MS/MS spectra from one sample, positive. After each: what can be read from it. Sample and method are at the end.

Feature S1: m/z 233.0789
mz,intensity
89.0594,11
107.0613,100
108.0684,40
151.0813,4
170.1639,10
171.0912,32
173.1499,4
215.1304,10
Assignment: Ion formula probably C11H14NaO4+. Another ion of the same compound would help confirm this. Much of the strong signal is not assigned to this ion. tR 177 s.

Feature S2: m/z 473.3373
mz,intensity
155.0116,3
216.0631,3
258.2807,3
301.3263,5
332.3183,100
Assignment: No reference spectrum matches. Candidate ion formulas, none certain: C28H45N2O4+ (score 0.20, explains 42%). Precursor loses C2H8NO4P to 332.3183. tR 448 s.

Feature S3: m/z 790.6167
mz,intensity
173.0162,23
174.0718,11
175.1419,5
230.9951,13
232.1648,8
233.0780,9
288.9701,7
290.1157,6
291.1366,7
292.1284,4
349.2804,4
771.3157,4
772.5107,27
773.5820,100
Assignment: Ion formula probably C40H86NO13+. What was isolated is the M+2 isotope of that ion. tR 425 s.

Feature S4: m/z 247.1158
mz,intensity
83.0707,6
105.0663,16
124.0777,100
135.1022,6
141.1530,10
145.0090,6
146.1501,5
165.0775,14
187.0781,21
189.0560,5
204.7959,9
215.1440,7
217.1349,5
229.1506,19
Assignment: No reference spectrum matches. No confident formula. Low-mass fragments fit 135.1022 C6H15O3+, 105.0663 C3H9N2O2+. tR 153 s.

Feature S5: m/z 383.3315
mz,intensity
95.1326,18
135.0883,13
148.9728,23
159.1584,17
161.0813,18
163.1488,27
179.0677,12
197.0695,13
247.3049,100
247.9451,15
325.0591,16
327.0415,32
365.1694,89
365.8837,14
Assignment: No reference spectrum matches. No confident formula. Low-mass fragments fit 163.1488 C12H19+, 161.0813 C7H13O4+. tR 11 s.

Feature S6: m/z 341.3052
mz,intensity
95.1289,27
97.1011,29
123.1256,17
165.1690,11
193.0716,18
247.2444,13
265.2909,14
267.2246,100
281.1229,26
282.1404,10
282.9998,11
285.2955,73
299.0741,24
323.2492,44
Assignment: Ion formula probably C21H41O3+. Much of the strong signal is not assigned to this ion. tR 580 s.

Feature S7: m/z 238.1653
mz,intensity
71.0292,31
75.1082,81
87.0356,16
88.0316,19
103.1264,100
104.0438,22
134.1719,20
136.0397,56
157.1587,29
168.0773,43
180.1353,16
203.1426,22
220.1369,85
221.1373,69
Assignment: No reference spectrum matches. No confident formula. tR 196 s.

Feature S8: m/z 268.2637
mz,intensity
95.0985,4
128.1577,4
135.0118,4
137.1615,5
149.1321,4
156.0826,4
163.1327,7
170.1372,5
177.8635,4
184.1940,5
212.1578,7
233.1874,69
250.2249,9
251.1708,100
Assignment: The ion is C17H34NO+. A better scan would help confirm this. Much of the strong signal is not assigned to this ion. tR 859 s.

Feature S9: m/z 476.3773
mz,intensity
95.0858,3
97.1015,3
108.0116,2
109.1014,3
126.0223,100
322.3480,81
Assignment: [M+H]+ of C26H53NO4S; probably N-tetracosanoyl-taurine, CCCCCCCCCCCCCCCCCCCCCCCC(=O)NCCS(=O)(=O)O or a near isomer. tR 762 s.
Possible structures for C26H53NO4S [M+H]+ (probability): N-tetracosanoyl-taurine, CCCCCCCCCCCCCCCCCCCCCCCC(=O)NCCS(=O)(=O)O, p=74%; none of these, p=26%
Peaks: 126.0223: C2H8NO3S+; 322.3480: C22H44N+ loss of C4H10O4S

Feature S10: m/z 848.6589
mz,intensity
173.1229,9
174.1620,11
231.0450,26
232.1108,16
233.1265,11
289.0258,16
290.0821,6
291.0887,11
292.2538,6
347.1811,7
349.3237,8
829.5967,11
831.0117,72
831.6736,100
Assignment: Ion formula probably C43H92NO14+. What was isolated is the M+2 isotope of that ion. tR 438 s.

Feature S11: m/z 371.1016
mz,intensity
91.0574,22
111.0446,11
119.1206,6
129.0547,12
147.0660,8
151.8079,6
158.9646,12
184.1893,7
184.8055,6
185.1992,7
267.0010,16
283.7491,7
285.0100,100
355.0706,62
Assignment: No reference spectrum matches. No confident formula. Low-mass fragments fit 147.0660 C6H11O4+, 129.0547 C6H9O3+, 111.0446 C6H7O2+. tR 846 s.

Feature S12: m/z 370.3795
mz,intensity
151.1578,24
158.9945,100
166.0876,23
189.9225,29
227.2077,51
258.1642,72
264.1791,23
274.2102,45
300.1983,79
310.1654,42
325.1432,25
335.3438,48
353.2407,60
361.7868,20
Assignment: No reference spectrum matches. No confident formula. Precursor loses H2O + NH3 to 335.3438. tR 823 s.

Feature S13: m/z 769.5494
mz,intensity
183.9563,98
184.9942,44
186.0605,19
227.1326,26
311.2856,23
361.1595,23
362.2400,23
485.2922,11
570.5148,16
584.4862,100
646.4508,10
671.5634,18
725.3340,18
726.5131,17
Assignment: Ion formula probably C42H78N2O8P+. A better scan would help confirm this. tR 1000 s.

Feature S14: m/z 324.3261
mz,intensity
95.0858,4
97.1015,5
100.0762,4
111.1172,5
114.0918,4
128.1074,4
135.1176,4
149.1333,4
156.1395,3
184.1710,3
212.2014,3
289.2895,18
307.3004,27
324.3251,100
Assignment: Likely formula C21H41NO ([M+H]+, ion C21H42NO+). tR 786 s.
Peaks: 95.0858: C7H11+; 97.1015: C7H13+; 100.0762: C5H10NO+; 111.1172: C8H15+; 114.0918: C6H12NO+; 128.1074: C7H14NO+ loss of C14H28; 135.1176: C10H15+ loss of C11H27NO; 149.1333: C11H17+ loss of C10H25NO; 156.1395: C9H18NO+ loss of C12H24; 212.2014: C13H26NO+ loss of C8H16; 289.2895: C21H37+ loss of H2O + NH3; 307.3004: C21H39O+ loss of NH3; 324.3251: C21H42NO+ precursor

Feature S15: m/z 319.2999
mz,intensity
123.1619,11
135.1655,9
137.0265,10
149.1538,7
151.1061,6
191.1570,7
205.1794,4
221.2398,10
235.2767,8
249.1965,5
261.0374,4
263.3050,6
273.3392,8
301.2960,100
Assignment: The ion is C22H39O+. A better scan would help confirm this. Much of the strong signal is not assigned to this ion. tR 743 s.

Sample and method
Source: Homo sapiens
MS platform: LTQ Orbitrap Velos
Preparation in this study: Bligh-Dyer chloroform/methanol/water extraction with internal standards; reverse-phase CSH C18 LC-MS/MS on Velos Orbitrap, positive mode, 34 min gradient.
Material: cells
Strain: HEK293T-ACE2
Treatment: mock infection
Study: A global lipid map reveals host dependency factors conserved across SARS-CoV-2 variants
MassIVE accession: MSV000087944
